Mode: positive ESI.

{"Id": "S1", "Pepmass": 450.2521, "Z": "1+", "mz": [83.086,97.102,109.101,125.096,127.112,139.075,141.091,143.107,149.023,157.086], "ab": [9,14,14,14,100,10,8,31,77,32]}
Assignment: Small ions: 143.107 C8H15O2+, 127.112 C8H15O+, 109.101 C8H13+, 97.102 C7H13+, 83.086 C6H11+. Formula candidates: C21H40NO7S+ 0.33. Eluted at 315 s.

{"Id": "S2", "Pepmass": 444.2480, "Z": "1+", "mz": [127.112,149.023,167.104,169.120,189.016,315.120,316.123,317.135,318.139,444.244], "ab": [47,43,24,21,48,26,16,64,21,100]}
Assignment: Small ions: 127.112 C8H15O+. Eluted at 316 s.

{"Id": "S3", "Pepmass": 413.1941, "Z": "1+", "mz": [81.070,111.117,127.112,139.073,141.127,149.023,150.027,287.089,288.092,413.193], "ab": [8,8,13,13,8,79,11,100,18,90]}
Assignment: Best ion formula, uncertain: C22H30NaO6+. Confidence 0.65. Eluted at 317 s.
Assigned peaks: 81.070 C6H9+; 111.117 C8H15+; 127.112 C8H15O+; 139.073 C6H12NaO2+; 141.127 C9H17O+; 287.089 C14H16NaO5+; 413.193 precursor

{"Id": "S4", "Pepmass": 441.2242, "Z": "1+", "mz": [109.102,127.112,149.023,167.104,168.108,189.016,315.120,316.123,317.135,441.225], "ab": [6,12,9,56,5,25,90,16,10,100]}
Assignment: Likely formula C24H34O6 ([M+Na]+, ion C24H34NaO6+). Confidence 0.77. Eluted at 318 s.
Assigned peaks: 109.102 C8H13+; 127.112 C8H15O+; 167.104 C8H16NaO2+; 189.016 C8H6NaO4+; 315.120 C16H20NaO5+; 317.135 C16H22NaO5+; 441.225 precursor
Possible structures for C24H34O6 [M+Na]+ (probability): bis(2-ethyl-5-oxohexyl) benzene-1,2-dicarboxylate, CCC(CCC(C)=O)COC(=O)c1ccccc1C(=O)OCC(CC)CCC(C)=O, p=0.46; dioctanoyl benzene-1,2-dicarboxylate, CCCCCCCC(=O)OC(=O)c1ccccc1C(=O)OC(=O)CCCCCCC, p=0.05; bis(2-ethylhexanoyl) benzene-1,2-dicarboxylate, CCCCC(CC)C(=O)OC(=O)c1ccccc1C(=O)OC(=O)C(CC)CCCC, p=0.04; none of these, p=0.45

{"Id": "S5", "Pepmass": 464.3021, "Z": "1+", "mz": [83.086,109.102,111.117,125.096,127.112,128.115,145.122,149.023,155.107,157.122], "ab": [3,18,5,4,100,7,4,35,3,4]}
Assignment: Small ions: 127.112 C8H15O+, 111.117 C8H15+, 109.102 C8H13+. Formula candidates: C26H42NO6+ 0.38. Eluted at 318 s.

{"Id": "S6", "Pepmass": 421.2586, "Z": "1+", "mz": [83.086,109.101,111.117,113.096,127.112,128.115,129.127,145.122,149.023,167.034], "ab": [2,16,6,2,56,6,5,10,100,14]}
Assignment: Likely formula C24H36O6 ([M+H]+, ion C24H37O6+). Confidence 0.75. Eluted at 319 s.
Assigned peaks: 109.101 C8H13+; 111.117 C8H15+; 127.112 C8H15O+; 129.127 C8H17O+; 145.122 C8H17O2+; 167.034 C8H7O4+

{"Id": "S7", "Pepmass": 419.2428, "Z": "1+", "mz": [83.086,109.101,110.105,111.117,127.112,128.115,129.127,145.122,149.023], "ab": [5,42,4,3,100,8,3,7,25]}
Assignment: Best ion formula, uncertain: C24H35O6+. Confidence 0.65. Eluted at 320 s.
Assigned peaks: 83.086 C6H11+; 109.101 C8H13+; 127.112 C8H15O+; 145.122 C8H17O2+

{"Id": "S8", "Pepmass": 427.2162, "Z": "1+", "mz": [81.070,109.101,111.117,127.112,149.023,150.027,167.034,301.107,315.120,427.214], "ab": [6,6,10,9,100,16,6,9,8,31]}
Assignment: Small ions: 127.112 C8H15O+, 111.117 C8H15+, 109.101 C8H13+, 81.070 C6H9+. Eluted at 320 s.

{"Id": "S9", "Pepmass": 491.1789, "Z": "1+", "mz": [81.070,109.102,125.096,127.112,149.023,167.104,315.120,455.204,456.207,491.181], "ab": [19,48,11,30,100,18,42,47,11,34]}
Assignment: Neutral losses: HCl to 455.204. Small ions: 127.112 C8H15O+, 109.102 C8H13+, 81.070 C6H9+. Eluted at 322 s.

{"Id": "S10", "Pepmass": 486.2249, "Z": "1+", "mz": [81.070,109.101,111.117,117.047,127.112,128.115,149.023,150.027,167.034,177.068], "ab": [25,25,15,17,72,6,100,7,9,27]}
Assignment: Formula candidates: C23H37NO8P+ 0.64. The first would be C23H36NO8P as [M+H]+. Under C23H37NO8P+: assigned ions: 177.068 C7H14O3P+, 167.034 C8H7O4+, 127.112 C8H15O+, 111.117 C8H15+, 109.101 C8H13+, 81.070 C6H9+. Eluted at 322 s.

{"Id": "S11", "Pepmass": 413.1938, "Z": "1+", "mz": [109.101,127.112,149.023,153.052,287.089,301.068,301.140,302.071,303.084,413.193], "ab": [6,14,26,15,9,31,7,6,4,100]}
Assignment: Best ion formula, uncertain: C22H30NaO6+. Confidence 0.88. Eluted at 323 s.
Assigned peaks: 109.101 C8H13+; 127.112 C8H15O+; 153.052 C6H10NaO3+; 287.089 C14H16NaO5+; 301.068 C14H14NaO6+; 301.140 C16H22NaO4+; 303.084 C14H16NaO6+; 413.193 precursor

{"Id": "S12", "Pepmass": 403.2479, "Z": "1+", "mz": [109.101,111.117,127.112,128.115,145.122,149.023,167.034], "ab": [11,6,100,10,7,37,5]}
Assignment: Likely formula C24H34O5 ([M+H]+, ion C24H35O5+). Class: Benzene and substituted derivatives. A better scan would help confirm this. Confidence 0.73. Eluted at 323 s.
Assigned peaks: 109.101 C8H13+; 111.117 C8H15+; 127.112 C8H15O+; 145.122 C8H17O2+; 167.034 C8H7O4+

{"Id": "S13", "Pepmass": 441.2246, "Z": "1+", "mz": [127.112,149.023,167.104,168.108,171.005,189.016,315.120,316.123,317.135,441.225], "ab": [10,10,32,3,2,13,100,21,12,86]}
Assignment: Likely formula C24H34O6 ([M+Na]+, ion C24H34NaO6+). Confidence 0.77. Eluted at 324 s.
Assigned peaks: 127.112 C8H15O+; 167.104 C8H16NaO2+; 189.016 C8H6NaO4+; 315.120 C16H20NaO5+; 317.135 C16H22NaO5+; 441.225 precursor
Possible structures for C24H34O6 [M+Na]+ (probability): bis(2-ethyl-5-oxohexyl) benzene-1,2-dicarboxylate, CCC(CCC(C)=O)COC(=O)c1ccccc1C(=O)OCC(CC)CCC(C)=O, p=0.46; dioctanoyl benzene-1,2-dicarboxylate, CCCCCCCC(=O)OC(=O)c1ccccc1C(=O)OC(=O)CCCCCCC, p=0.05; bis(2-ethylhexanoyl) benzene-1,2-dicarboxylate, CCCCC(CC)C(=O)OC(=O)c1ccccc1C(=O)OC(=O)C(CC)CCCC, p=0.04; none of these, p=0.45

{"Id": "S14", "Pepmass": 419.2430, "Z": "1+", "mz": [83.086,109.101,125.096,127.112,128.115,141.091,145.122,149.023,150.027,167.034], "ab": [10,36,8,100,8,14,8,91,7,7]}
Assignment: Best ion formula, uncertain: C24H35O6+. Confidence 0.65. Eluted at 325 s.
Assigned peaks: 83.086 C6H11+; 109.101 C8H13+; 127.112 C8H15O+; 141.091 C8H13O2+; 145.122 C8H17O2+; 167.034 C8H7O4+

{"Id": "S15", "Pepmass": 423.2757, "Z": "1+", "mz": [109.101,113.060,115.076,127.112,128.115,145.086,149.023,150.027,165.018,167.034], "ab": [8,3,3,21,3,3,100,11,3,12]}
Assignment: Best ion formula, uncertain: C24H39O6+. Confidence 0.68. Eluted at 325 s.
Assigned peaks: 109.101 C8H13+; 127.112 C8H15O+; 167.034 C8H7O4+

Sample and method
Study organism: Bike
Instrument: Q Exactive
Preparation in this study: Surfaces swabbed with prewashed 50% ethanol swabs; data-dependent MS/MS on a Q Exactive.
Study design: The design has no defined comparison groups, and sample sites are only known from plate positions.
Setting: bike and helmet surfaces
Material: swab of bike, helmet or lock surface
Extract: 50% ethanol swab
Study: Wide MS Course Human Habitat Group 1
Repository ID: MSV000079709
